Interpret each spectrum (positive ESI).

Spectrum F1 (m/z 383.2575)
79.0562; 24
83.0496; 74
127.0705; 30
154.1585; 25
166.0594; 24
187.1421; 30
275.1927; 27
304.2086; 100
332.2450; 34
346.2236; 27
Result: Fragments with one fitting formula: 154.1585 C10H20N+, 83.0496 C5H7O+. It comes off at 4.0 min.

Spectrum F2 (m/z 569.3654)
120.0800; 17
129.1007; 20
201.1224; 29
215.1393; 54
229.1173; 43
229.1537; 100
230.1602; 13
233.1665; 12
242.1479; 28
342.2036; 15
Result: Best ion formula, uncertain: C27H49N6O7+. A better scan would help confirm this. It comes off at 4.6 min.

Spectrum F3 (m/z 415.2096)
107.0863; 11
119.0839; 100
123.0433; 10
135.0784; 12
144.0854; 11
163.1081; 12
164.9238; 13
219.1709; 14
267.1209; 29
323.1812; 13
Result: Best ion formula, uncertain: C24H31O6+. A better scan would help confirm this. Some main peaks are unassigned, so the spectrum may be mixed. It comes off at 5.8 min.

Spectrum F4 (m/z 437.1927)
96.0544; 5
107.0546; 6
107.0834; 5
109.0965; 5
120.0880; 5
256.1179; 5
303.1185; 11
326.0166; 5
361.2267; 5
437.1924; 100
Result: Best ion formula, uncertain: C24H30NaO6+. A better scan would help confirm this. It comes off at 5.9 min.

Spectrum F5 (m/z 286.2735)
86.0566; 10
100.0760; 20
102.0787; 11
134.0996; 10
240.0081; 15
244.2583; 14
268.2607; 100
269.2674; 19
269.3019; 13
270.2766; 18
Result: Likely formula C17H35NO2 ([M+H]+, ion C17H36NO2+). It comes off at 5.9 min.

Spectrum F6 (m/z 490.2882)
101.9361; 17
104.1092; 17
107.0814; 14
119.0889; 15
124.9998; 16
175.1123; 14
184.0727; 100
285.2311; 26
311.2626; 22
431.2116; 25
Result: Best ion formula, uncertain: C22H46NNaO7P+. It comes off at 6.2 min.

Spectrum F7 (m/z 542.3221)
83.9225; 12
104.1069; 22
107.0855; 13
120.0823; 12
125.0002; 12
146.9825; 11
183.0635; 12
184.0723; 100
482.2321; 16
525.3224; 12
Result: Likely the lipid LPC 20:5 (C28H48NO7P, [M+H]+). It comes off at 6.2 min.

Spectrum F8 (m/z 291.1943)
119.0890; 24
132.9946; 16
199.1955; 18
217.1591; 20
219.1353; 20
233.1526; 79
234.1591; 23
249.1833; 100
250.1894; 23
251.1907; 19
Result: Peaks explained: 249.1833 C16H25O2+, 233.1526 C15H21O2+, 217.1591 C15H21O+. Best ion formula, uncertain: C18H27O3+. Some main peaks are unassigned, so the spectrum may be mixed. It comes off at 6.6 min.

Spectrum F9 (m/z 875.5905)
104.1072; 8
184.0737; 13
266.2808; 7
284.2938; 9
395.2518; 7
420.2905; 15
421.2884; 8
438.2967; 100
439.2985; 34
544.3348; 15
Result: A weak lead: LPE O-16:1, C21H44NO6P, [2M+H]+. Another ion of the same compound would help confirm this. It comes off at 6.9 min.

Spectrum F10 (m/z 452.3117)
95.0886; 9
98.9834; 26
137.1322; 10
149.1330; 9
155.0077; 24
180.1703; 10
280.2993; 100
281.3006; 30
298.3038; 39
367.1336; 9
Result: Peaks explained: 280.2993 C19H38N+, 149.1330 C11H17+, 137.1322 C10H17+, 98.9834 H4O4P+. Best ion formula, uncertain: C22H47NO6P+. It comes off at 7.1 min.

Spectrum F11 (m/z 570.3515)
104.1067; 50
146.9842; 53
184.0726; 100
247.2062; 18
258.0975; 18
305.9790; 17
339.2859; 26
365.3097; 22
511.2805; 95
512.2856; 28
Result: Main product ions: 511.2805 C25H45NaO7P+, 339.2859 C19H40NaO3+, 247.2062 C17H27O+, 146.9842 C4H4O4P+, 104.1067 C5H14NO+. Best ion formula, uncertain: C28H54NNaO7P+. Class: Glycerophospholipids. It comes off at 7.1 min.

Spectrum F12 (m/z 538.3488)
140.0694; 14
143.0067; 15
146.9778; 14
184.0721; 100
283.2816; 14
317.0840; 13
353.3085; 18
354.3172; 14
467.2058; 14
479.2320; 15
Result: Fragments: 354.3172 C25H40N+, 140.0694 C7H10NO2+. Best ion formula, uncertain: C26H53NO8P+. It comes off at 7.1 min.

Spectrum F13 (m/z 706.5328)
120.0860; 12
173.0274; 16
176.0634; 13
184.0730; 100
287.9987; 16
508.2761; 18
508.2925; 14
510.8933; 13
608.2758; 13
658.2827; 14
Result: Best ion formula, uncertain: C38H77NO8P+. A better scan would help confirm this. It comes off at 7.1 min.

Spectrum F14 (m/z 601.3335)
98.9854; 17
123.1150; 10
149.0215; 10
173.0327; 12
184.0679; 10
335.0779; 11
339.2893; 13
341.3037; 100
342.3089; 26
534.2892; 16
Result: A weak lead: LPI 18:0, C27H53O12P, [M+H]+. A better scan would help confirm this. It comes off at 7.2 min.

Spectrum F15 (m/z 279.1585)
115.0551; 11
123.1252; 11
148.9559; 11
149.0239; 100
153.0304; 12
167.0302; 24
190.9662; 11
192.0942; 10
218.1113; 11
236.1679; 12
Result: Main product ions: 149.0239 C8H5O3+, 115.0551 C9H7+. Likely formula C16H22O4 ([M+H]+, ion C16H23O4+). Class: Benzene and substituted derivatives. It comes off at 7.3 min.

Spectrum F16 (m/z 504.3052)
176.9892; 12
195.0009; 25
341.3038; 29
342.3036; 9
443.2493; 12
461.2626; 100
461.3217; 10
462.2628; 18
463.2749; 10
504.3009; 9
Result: A weak lead: LPE 18:0, C23H48NO7P, [M+Na]+. A better scan would help confirm this. It comes off at 7.3 min.

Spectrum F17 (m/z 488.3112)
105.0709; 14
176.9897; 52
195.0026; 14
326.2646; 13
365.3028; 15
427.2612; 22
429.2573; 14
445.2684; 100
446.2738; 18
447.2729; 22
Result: Peaks explained: 445.2684 C21H43NaO6P+, 427.2612 C21H41NaO5P+. A weak lead: LPE O-18:1, C23H48NO6P, [M+Na]+. It comes off at 7.5 min.

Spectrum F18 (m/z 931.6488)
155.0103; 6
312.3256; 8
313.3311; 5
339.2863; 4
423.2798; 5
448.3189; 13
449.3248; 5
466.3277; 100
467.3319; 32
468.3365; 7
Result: Main product ions: 466.3277 C23H49NO6P+, 312.3256 C20H42NO+, 155.0103 C3H8O5P+. Best ion formula, uncertain: C46H97N2O12P2+. It comes off at 7.5 min.

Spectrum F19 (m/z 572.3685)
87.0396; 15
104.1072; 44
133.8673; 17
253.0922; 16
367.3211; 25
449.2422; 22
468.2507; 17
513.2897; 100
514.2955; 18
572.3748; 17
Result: Peaks explained: 367.3211 C23H43O3+, 104.1072 C5H14NO+. Ion formula C28H56NNaO7P+; adduct and structure open. Some main peaks are unassigned, so the spectrum may be mixed. It comes off at 7.5 min.

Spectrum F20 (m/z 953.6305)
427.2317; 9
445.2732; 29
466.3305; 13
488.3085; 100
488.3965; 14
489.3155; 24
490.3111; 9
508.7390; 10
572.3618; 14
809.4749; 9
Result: A weak lead: LPE O-18:1, C23H48NO6P, [2M+Na]+. Another ion of the same compound would help confirm this. It comes off at 7.6 min.

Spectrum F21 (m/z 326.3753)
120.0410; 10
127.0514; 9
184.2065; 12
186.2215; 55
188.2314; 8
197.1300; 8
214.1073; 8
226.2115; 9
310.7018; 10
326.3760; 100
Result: Best ion formula, uncertain: C22H48N+. A better scan would help confirm this. It comes off at 7.6 min.

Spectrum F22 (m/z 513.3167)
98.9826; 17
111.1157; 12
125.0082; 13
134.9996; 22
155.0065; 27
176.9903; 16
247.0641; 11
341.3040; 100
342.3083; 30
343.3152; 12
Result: Fragment formulas: 341.3040 C21H41O3+, 125.0082 C2H5O6+, 111.1157 C8H15+. A weak lead: LPG 18:0, C24H49O9P, [M+H]+. It comes off at 7.8 min.

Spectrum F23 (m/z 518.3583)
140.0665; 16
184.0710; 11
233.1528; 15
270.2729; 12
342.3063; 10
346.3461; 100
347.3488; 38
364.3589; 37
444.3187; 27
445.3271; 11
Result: A weak lead: LPE O-22:3, C27H52NO6P, [M+H]+. A better scan would help confirm this. It comes off at 7.8 min.

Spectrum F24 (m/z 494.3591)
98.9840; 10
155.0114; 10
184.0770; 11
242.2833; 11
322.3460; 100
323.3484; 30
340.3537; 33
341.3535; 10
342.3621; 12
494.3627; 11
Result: Main product ions: 322.3460 C22H44N+, 242.2833 C16H36N+. A weak lead: LPE O-20:1, C25H52NO6P, [M+H]+. It comes off at 8.3 min.

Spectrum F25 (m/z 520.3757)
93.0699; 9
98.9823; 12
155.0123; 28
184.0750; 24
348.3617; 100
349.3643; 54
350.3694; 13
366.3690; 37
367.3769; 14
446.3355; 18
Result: Fragment formulas: 348.3617 C24H46N+, 93.0699 C7H9+. Best ion formula, uncertain: C27H55NO6P+. It comes off at 8.3 min.

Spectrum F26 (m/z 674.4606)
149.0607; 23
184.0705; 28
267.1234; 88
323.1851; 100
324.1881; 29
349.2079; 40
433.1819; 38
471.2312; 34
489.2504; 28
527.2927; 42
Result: Ion formula C39H64NO8+; adduct and structure open. A better scan would help confirm this. It comes off at 8.4 min.

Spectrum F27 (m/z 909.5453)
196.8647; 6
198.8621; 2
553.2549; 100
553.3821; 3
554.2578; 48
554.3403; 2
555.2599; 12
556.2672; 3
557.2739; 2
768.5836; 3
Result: Best ion formula, uncertain: C47H83NaO13P+. A better scan would help confirm this. It comes off at 8.5 min.

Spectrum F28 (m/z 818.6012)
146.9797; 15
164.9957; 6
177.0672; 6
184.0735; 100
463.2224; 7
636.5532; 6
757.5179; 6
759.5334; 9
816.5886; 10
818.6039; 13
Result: Fragments: 759.5334 C45H76O7P+, 463.2224 C25H36O6P+, 177.0672 C7H14O3P+, 164.9957 C4H6O5P+. Likely the lipid PC O-40:7 (C48H84NO7P, [M+H]+). It comes off at 8.6 min.

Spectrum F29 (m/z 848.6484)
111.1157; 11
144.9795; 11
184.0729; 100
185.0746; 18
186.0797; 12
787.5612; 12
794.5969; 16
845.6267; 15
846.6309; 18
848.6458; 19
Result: A weak lead: PC O-42:6, C50H90NO7P, [M+H]+. A better scan would help confirm this. It comes off at 8.7 min.

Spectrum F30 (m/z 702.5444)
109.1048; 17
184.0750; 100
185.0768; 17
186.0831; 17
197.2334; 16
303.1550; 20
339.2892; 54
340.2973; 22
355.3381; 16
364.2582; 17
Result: Main product ions: 355.3381 C26H43+, 339.2892 C21H39O3+, 303.1550 C11H28O7P+. Best ion formula, uncertain: C39H77NO7P+. It comes off at 8.8 min.

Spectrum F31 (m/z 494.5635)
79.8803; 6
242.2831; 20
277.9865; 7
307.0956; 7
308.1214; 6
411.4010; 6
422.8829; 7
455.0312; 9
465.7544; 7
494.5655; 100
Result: Best ion formula, uncertain: C34H72N+. A better scan would help confirm this. It comes off at 8.8 min.

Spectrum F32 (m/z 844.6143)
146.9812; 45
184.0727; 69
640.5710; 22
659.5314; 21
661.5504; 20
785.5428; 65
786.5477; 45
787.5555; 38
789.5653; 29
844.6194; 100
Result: Best ion formula, uncertain: C48H88NNaO7P+. Another ion of the same compound would help confirm this. It comes off at 8.9 min.

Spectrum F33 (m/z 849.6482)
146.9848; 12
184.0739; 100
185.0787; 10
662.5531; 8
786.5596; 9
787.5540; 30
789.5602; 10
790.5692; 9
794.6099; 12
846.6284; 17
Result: Main product ions: 794.6099 C46H85NO7P+, 790.5692 C46H81NO7P+, 146.9848 C4H4O4P+. Likely the lipid SM 44:6;O3 (C49H89N2O7P, [M+H]+). It comes off at 9.0 min.

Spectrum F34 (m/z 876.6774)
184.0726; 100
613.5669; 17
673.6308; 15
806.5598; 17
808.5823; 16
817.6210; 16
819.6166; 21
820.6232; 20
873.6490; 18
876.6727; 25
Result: Best ion formula, uncertain: C52H95NO7P+. A better scan would help confirm this. It comes off at 9.1 min.

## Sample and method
Organism or sample type: Homo sapiens
MS platform: maXis
Preparation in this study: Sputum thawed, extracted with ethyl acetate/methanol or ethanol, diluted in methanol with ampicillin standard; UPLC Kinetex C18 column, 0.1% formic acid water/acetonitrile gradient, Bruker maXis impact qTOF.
Material: sputum
Method: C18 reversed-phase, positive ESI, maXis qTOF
Dataset: Cross Sectional CF Sputum Samples
Tags: cystic fibrosis, sputum
MassIVE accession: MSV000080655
